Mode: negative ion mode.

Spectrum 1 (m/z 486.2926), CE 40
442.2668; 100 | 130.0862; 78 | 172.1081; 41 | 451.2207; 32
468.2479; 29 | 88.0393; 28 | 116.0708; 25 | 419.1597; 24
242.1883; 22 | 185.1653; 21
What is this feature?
Unassigned. The spectrum may be mixed. Observed at 5.5 min.

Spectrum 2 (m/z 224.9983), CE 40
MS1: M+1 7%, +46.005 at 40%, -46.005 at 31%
224.9986; 100 "C5H3F6O3- (precursor)" | 128.9953; 58 "C3HF4O-" | 92.9945; 58 "C3F3-" | 204.9913; 56 "C5H2F5O3-"
140.9956; 40 "C4HF4O-" | 111.0052; 39 "C3H2F3O-" | 161.0024; 30 "C4H2F5O-" | 176.9966; 28 "C4H2F5O2-"
120.9898; 27 "C4F3O-" | 142.9914; 25 "C4F5-"
What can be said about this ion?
Ion formula probably C5H3F6O3-. Observed at 5.5 min.

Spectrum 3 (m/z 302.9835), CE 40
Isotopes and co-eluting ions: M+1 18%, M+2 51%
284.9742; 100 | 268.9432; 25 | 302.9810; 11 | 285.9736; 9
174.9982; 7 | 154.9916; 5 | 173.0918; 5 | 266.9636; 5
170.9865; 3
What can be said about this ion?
Likely inorganic or metal-containing ion. Observed at 5.4 min.

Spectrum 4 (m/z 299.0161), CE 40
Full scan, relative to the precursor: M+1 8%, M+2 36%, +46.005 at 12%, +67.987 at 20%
175.0005; 100 "C4H3F4O3-" | 195.0066; 85 | 299.0146; 78 "C8H6F7O4- (precursor)" | 137.0228; 69
151.0160; 63 | 197.0021; 58 | 154.9938; 48 | 215.0136; 40 "C4H5F6O3-"
131.0100; 40 "C6H2F3-" | 128.9945; 37
Identity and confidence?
Composition C8H6F7O4-; not identified further. This scan alone may not settle the call. Observed at 5.4 min.

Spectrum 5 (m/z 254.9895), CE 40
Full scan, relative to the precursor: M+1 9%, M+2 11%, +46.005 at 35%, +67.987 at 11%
170.9867; 100 | 187.0004; 56 | 104.9945; 41 "C4F3-" | 142.9914; 41 "C4F5-"
190.9930; 35 "C5HF6O-" | 121.0284; 22 | 92.9945; 17 "C3F3-" | 214.9942; 14
108.0206; 12 | 161.0211; 10
What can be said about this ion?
Ion formula probably C6H2F7O3-. Observed at 5.5 min.

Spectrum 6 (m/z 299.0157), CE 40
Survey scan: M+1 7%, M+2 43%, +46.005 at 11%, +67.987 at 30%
271.0838; 100 | 256.0599; 87 | 175.0007; 42 "C4H3F4O3-" | 195.0072; 36
151.0166; 27 | 194.9870; 24 | 215.0137; 23 "C4H5F6O3-" | 255.0521; 20
111.0041; 20 | 121.0282; 20 "C7H5O2-"
Annotation?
Composition C8H6F7O4-; not identified further. This scan alone may not settle the call. Observed at 5.6 min.

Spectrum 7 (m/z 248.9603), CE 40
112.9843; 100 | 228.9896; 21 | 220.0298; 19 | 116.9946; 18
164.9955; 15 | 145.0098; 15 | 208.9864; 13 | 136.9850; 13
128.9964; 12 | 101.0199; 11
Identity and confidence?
Unknown. The spectrum may be mixed. Observed at 5.5 min.

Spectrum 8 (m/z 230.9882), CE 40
230.9882; 100 "C7HF6O2- (precursor)" | 182.9869; 38 | 116.9944; 33 "C5F3-" | 210.9819; 22 "C7F5O2-"
220.8043; 13 | 154.9914; 12 "C5F5-" | 211.0013; 11 | 147.0054; 10
144.9894; 8 | 126.9991; 7
Annotation?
Ion C7HF6O2-, likely [M-H]- of C7H2F6O2; structure open. This scan alone may not settle the call. The spectrum may be mixed. Observed at 5.5 min.

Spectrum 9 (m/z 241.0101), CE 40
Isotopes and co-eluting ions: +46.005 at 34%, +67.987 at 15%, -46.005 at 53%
196.9837; 100 "C4F7O-" | 130.9915; 40 | 154.9918; 38 | 220.9845; 38
68.9945; 35 "CF3-" | 137.0014; 32 | 157.0088; 30 | 116.9947; 25 "C5F3-"
92.9946; 16 "C3F3-" | 192.9899; 14
Identity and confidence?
Ion formula probably C6H4F7O2-. Observed at 5.3 min.

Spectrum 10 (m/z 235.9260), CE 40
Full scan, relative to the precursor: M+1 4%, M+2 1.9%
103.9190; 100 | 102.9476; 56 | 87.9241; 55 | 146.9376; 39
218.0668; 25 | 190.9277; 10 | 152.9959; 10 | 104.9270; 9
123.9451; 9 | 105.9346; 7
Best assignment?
Likely inorganic or metal-containing ion. Observed at 5.5 min.

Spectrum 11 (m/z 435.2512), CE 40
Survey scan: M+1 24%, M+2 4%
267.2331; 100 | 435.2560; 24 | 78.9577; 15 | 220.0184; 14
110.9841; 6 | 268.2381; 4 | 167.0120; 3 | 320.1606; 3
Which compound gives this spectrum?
Ion formula probably C21H40O7P-. This scan alone may not settle the call. Observed at 5.4 min.

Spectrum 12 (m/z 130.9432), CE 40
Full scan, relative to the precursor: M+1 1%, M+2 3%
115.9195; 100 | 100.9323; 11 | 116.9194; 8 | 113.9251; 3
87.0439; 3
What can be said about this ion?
Likely inorganic or metal-containing ion. Observed at 5.4 min.

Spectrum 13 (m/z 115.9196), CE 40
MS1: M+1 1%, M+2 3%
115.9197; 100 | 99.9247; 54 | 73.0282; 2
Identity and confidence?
Likely inorganic or metal-containing ion. This scan alone may not settle the call. Observed at 5.3 min.

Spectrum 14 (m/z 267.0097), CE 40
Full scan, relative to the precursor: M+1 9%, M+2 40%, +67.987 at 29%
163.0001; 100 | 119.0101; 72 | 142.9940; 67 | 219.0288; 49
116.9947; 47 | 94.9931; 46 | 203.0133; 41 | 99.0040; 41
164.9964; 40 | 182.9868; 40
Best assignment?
Not annotated. Observed at 5.3 min.

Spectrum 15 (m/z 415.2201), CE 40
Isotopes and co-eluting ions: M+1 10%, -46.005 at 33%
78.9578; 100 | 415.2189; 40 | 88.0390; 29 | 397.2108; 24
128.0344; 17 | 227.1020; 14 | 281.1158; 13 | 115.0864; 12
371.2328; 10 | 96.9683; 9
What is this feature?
No annotation. Observed at 5.4 min.

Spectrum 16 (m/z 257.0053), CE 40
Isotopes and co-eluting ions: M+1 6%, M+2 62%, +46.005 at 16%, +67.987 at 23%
257.0053; 100 "C6H4F7O3- (precursor)" | 152.9957; 62 "C5HF4O-" | 193.0085; 47 "C5H3F6O-" | 173.0025; 42 "C5H2F5O-"
102.9989; 37 "C4HF2O-" | 128.9955; 32 | 132.9895; 30 "C5F3O-" | 214.0609; 29
104.9946; 25 "C4F3-" | 92.9946; 23 "C3F3-"
Which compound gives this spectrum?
Ion formula probably C6H4F7O3-. Observed at 5.5 min.

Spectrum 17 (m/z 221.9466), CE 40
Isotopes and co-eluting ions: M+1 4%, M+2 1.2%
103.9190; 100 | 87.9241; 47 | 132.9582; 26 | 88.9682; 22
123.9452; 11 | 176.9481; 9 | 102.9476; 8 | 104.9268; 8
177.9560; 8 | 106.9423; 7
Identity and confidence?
Likely inorganic or metal-containing ion. Observed at 5.5 min.

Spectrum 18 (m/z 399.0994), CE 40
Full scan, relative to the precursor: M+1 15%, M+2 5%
78.9578; 100 "O3P-" | 399.0979; 59 "C13H24N2O8PS- (precursor)" | 96.9683; 28 "H2O4P-" | 357.0895; 14
171.1021; 11 "C9H15O3-" | 116.0699; 5 | 88.0388; 5 | 129.1017; 4 "C6H13N2O-"
355.1994; 3
What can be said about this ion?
[M-H]- of C13H25N2O8PS; a weak lead is S-acetylphosphopantotheine, CC(=O)SCCNC(=O)CCNC(=O)C(O)C(C)(C)COP(=O)(O)O or something close to it. Observed at 5.5 min.
Chance of each structure for C13H25N2O8PS [M-H]-: S-acetylphosphopantotheine, CC(=O)SCCNC(=O)CCNC(=O)C(O)C(C)(C)COP(=O)(O)O, p=0.37; none of these, p=0.63

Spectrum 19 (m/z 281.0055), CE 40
281.0039; 100 "C8H4F7O3- (precursor)" | 176.9964; 24 | 177.0159; 21 | 157.0090; 20
197.0026; 18 | 156.9898; 18 | 128.9948; 17 | 133.0259; 16 "C6H4F3-"
152.9960; 15 | 217.0296; 14
What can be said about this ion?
Ion formula probably C8H4F7O3-. Another ion of the same compound would help confirm this. The spectrum may be mixed. Observed at 5.5 min.

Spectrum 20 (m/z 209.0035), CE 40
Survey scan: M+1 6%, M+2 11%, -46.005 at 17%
145.0072; 100 "C4H2F5-" | 92.9945; 82 "C3F3-" | 125.0008; 59 "C4HF4-" | 104.9945; 58 "C4F3-"
209.0049; 50 "C5H3F6O2- (precursor)" | 188.9972; 21 "C5H2F5O2-" | 142.9913; 17 "C4F5-" | 121.0280; 17
165.0177; 14 | 180.9890; 11
Identity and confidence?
Ion formula probably C5H3F6O2-. Observed at 5.3 min.

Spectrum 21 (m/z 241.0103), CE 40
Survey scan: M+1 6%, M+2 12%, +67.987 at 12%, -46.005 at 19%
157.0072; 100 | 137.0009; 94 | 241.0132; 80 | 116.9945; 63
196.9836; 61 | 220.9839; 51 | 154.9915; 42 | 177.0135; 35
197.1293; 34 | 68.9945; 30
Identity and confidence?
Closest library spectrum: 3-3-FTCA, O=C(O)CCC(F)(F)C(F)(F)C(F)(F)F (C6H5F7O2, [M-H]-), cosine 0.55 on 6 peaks; too weak to name it. Observed at 5.5 min.

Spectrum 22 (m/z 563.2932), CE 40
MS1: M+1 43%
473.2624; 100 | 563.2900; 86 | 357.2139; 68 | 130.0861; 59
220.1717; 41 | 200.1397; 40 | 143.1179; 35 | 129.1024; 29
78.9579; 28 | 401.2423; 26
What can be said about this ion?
No confident match or formula. Observed at 5.6 min.

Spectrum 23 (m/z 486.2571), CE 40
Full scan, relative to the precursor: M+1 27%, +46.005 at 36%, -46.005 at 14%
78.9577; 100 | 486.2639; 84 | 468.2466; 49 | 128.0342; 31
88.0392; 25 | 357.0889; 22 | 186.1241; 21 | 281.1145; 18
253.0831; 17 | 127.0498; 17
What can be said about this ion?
No annotation. Observed at 5.4 min.

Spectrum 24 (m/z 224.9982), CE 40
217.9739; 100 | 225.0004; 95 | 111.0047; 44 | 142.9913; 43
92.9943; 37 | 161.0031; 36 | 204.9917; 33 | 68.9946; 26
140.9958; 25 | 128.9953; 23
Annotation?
Neutral losses: HF to 204.9917. The spectrum may be mixed. Observed at 5.3 min.

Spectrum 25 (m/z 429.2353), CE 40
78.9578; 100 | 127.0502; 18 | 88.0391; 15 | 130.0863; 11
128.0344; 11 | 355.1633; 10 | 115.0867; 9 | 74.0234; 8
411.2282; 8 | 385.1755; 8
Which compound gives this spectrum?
Ion formula probably C19H33N4O7-. This scan alone may not settle the call. The spectrum may be mixed. Observed at 5.4 min.

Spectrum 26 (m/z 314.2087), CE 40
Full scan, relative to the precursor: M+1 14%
314.2083; 100 "C15H28N3O4- (precursor)" | 88.0392; 60 "C3H6NO2-" | 116.0706; 32 "C5H10NO2-" | 300.0994; 21
270.2183; 13 "C14H28N3O2-" | 225.1607; 11 "C12H21N2O2-" | 171.1490; 10 "C9H19N2O-" | 221.1219; 9
221.1468; 6 | 255.0670; 5
Annotation?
Ion formula probably C15H28N3O4-. Observed at 5.4 min.
Chance of each structure for C15H29N3O4 [M-H]-: Leu-Leu-Ala, CC(C)CC(N)C(=O)NC(CC(C)C)C(=O)NC(C)C(=O)O, p=0.20; Leu-Ile-Ala, CCC(C)C(NC(=O)C(N)CC(C)C)C(=O)NC(C)C(=O)O, p=0.16; Ile-Ile-Ala, CCC(C)C(N)C(=O)NC(C(=O)NC(C)C(=O)O)C(C)CC, p=0.10; CC(C)C(N)C(=O)NC(C(=O)NC(C(=O)O)C(C)C)C(C)C, p=0.08; Ile-Leu-Ala, CCC(C)C(N)C(=O)NC(CC(C)C)C(=O)NC(C)C(=O)O, p=0.04; none of these, p=0.42

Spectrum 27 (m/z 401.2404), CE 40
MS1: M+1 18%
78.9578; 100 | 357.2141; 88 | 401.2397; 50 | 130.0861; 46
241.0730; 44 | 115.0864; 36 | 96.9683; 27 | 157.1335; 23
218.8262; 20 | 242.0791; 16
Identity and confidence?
Ion C18H33N4O6-, likely [M-H]- of C18H34N4O6; structure open. Observed at 5.4 min.

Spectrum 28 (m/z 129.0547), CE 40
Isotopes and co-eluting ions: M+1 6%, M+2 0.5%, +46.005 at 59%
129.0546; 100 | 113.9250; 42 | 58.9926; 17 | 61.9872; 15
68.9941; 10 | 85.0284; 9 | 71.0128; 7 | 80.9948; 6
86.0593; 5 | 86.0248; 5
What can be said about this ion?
Ion formula probably C6H9O3-. The call may need more than this one scan. Observed at 5.5 min.

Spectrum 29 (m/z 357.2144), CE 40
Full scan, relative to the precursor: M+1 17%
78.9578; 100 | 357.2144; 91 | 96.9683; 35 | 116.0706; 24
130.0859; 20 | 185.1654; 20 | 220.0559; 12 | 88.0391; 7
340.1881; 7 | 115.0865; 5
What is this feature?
Composition C16H29N4O5-; not identified further. This scan alone may not settle the call. Observed at 5.4 min.

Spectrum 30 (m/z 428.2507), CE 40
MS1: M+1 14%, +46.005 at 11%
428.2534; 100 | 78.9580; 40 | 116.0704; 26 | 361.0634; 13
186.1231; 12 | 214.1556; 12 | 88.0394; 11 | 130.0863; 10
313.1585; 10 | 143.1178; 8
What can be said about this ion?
Not annotated. Observed at 5.4 min.

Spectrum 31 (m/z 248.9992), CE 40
134.0460; 100 | 112.9844; 86 "C2F3O2-" | 248.9979; 66 "C7H3F6O3- (precursor)" | 116.9946; 15 "C5F3-"
228.9923; 15 "C7H2F5O3-" | 164.9963; 14 | 101.0197; 13 "C5H3F2-" | 138.0547; 12
145.0096; 11 | 165.0155; 10
Best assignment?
Ion formula probably C7H3F6O3-. The spectrum may be mixed. Observed at 5.4 min.

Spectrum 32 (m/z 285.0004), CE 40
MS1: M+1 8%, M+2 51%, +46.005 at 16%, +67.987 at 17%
180.9915; 100 | 200.9973; 69 | 116.9946; 62 "C5F3-" | 137.0007; 59
132.9893; 58 "C5F3O-" | 183.9130; 45 | 268.9431; 44 | 160.9845; 42
220.9836; 40 "C6F7O-" | 157.0071; 38 "C5H2F5-"
What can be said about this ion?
Composition C7H4F7O4-; not identified further. This scan alone may not settle the call. Observed at 5.5 min.

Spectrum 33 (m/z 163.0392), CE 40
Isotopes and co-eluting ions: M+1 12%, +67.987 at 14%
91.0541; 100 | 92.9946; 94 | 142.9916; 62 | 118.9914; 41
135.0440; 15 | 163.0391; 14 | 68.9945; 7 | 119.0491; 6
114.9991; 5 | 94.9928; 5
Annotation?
Ion C9H7O3-, likely [M-H]- of C9H8O3; structure open. Some main peaks are unassigned, so the spectrum may be mixed. Observed at 5.6 min.

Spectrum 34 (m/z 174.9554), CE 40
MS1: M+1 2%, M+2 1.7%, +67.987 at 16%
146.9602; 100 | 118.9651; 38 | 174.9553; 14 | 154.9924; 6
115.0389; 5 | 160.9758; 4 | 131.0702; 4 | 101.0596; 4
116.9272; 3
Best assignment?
Neutral losses: CO to 146.9602. Observed at 5.5 min.

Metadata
Organism: Edwardsiella tarda
MS platform: Agilent 6470A
Preparation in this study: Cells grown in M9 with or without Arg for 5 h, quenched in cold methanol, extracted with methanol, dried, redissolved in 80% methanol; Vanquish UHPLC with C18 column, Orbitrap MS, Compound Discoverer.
This injection: time: 5 h; strain: ATCC 15947; treatment: exogenous L-arginine; material: Bacterial cells; medium: M9 minimal medium
Dataset: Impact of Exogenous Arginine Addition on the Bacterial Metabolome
